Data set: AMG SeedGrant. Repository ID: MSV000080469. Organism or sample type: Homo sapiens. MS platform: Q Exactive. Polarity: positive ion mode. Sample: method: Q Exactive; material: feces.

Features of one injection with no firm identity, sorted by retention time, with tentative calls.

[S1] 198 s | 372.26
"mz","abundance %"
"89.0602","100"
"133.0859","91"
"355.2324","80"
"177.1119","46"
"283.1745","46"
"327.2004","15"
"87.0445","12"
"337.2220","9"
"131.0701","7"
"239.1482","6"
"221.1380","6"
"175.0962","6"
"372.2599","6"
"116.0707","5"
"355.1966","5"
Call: Low-mass fragments fit 133.0859 C6H13O3+, 131.0701 C6H11O3+, 116.0707 C5H10NO2+, 89.0602 C4H9O2+, 87.0445 C4H7O2+.

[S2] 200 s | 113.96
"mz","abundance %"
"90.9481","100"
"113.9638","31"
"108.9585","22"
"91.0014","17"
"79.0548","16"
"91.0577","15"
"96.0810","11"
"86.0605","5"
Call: No annotation.

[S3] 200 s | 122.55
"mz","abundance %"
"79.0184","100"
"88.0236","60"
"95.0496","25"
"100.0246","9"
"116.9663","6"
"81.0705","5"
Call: Unknown.

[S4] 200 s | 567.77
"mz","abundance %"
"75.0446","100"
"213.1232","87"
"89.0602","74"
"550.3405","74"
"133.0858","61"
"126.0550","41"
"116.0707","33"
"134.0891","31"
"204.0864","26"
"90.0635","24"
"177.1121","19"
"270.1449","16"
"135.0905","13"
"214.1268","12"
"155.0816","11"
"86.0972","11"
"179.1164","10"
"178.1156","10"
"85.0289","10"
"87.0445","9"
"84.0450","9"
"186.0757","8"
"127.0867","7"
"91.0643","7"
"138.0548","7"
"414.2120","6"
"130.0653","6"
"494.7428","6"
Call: Low-mass fragments fit 155.0816 C7H11N2O2+, 138.0548 C7H8NO2+, 133.0858 C6H13O3+, 130.0653 C9H8N+, 127.0867 C6H11N2O+, 126.0550 C6H8NO2+, 116.0707 C5H10NO2+, 89.0602 C4H9O2+, 87.0445 C4H7O2+, 85.0289 C4H5O2+, 84.0450 C4H6NO+, 75.0446 C3H7O2+.

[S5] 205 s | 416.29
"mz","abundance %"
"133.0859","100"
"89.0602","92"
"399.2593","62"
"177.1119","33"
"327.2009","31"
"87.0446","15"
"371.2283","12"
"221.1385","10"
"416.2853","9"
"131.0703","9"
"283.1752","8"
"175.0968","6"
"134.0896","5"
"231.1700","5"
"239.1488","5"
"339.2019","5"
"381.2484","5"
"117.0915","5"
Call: Low-mass fragments fit 133.0859 C6H13O3+, 131.0703 C6H11O3+, 89.0602 C4H9O2+, 87.0446 C4H7O2+.

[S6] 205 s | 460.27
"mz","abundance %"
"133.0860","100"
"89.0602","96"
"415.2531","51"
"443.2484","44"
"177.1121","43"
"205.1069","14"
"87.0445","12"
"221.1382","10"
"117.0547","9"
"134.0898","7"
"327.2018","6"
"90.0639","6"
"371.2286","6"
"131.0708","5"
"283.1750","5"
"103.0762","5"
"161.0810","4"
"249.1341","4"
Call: Low-mass fragments fit 133.0860 C6H13O3+, 131.0708 C6H11O3+, 117.0547 C5H9O3+, 89.0602 C4H9O2+, 87.0445 C4H7O2+.

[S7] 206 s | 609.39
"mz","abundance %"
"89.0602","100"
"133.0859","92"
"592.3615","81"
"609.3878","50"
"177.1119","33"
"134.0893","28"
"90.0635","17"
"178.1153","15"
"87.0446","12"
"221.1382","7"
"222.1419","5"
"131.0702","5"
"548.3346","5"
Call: [M+NH4]+ of C26H54O14; best candidate, uncertain: HO-PEG13-OH, OCCOCCOCCOCCOCCOCCOCCOCCOCCOCCOCCOCCOCCO. What was isolated is the M+1 isotope of that ion.

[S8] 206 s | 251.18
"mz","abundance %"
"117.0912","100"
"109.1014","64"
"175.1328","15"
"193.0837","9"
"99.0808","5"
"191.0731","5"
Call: Low-mass fragments fit 117.0912 C6H13O2+.

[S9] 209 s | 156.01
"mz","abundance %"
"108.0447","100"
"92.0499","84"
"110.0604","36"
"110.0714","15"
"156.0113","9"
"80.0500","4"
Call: Low-mass fragments fit 108.0447 C6H6NO+, 92.0499 C6H6N+.

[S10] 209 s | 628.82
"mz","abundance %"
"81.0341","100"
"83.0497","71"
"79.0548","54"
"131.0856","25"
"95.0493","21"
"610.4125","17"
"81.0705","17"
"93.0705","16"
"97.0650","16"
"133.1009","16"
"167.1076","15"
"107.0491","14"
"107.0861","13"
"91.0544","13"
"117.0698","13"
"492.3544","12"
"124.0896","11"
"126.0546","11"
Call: Low-mass fragments fit 133.1009 C10H13+, 131.0856 C10H11+, 117.0698 C9H9+, 107.0861 C8H11+, 107.0491 C7H7O+, 97.0650 C6H9O+, 95.0493 C6H7O+, 93.0705 C7H9+, 91.0544 C7H7+, 83.0497 C5H7O+, 81.0705 C6H9+, 81.0341 C5H5O+, 79.0548 C6H7+.

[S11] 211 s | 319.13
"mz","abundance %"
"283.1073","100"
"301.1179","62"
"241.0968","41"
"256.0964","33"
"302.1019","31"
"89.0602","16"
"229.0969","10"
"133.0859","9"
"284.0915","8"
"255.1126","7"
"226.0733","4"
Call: Low-mass fragments fit 133.0859 C6H13O3+, 89.0602 C4H9O2+.

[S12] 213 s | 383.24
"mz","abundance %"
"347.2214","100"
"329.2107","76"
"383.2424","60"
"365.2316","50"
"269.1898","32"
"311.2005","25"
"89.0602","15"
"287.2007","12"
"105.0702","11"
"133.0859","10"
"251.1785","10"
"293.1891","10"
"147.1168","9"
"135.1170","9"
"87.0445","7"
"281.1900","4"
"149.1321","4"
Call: Low-mass fragments fit 147.1168 C11H15+, 135.1170 C10H15+, 133.0859 C6H13O3+, 105.0702 C8H9+, 89.0602 C4H9O2+, 87.0445 C4H7O2+.

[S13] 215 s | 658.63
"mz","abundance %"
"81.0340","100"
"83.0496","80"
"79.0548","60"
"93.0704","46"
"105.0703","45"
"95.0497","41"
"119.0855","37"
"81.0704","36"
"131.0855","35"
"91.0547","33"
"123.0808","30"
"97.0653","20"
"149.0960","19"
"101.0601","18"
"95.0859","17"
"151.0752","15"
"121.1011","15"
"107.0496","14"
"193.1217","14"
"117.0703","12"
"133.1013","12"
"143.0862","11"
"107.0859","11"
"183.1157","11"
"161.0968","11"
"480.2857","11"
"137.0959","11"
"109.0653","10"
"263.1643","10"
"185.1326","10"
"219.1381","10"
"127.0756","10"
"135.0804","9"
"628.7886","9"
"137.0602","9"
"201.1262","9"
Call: Low-mass fragments fit 149.0960 C10H13O+, 143.0862 C11H11+, 137.0959 C9H13O+, 137.0602 C8H9O2+, 135.0804 C9H11O+, 133.1013 C10H13+, 131.0855 C10H11+, 127.0756 C7H11O2+, 123.0808 C8H11O+, 121.1011 C9H13+, 119.0855 C9H11+, 117.0703 C9H9+, 109.0653 C7H9O+, 107.0859 C8H11+, 107.0496 C7H7O+, 105.0703 C8H9+, 101.0601 C5H9O2+, 97.0653 C6H9O+, 95.0859 C7H11+, 95.0497 C6H7O+, 93.0704 C7H9+, 91.0547 C7H7+, 83.0496 C5H7O+, 81.0704 C6H9+, 81.0340 C5H5O+, 79.0548 C6H7+.

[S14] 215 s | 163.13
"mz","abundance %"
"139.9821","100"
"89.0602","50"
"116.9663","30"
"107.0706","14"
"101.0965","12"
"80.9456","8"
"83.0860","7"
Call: Low-mass fragments fit 89.0602 C4H9O2+.

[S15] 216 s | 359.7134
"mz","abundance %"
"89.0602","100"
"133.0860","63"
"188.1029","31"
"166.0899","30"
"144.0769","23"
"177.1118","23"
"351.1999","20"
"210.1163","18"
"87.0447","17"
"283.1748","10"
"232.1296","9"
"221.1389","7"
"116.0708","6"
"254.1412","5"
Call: Low-mass fragments fit 144.0769 C5H10N3O2+, 133.0860 C6H13O3+, 116.0708 C5H10NO2+, 89.0602 C4H9O2+, 87.0447 C4H7O2+.
